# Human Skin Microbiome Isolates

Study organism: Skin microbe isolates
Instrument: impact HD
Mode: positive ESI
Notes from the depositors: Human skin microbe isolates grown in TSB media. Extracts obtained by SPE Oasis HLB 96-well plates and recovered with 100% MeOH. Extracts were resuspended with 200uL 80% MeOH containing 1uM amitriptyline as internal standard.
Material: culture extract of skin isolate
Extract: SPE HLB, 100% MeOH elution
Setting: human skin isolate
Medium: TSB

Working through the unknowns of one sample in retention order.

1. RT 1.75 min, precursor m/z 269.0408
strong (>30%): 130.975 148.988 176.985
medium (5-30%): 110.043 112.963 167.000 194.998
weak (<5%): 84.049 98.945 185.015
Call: Reads as inorganic or metal-containing ion.

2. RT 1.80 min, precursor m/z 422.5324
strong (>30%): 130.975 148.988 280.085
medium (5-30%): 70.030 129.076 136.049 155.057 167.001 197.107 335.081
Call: Reads as inorganic or metal-containing ion. This scan alone may not settle the call.

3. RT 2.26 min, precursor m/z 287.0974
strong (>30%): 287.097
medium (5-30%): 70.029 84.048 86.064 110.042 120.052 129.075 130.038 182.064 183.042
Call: No annotation.
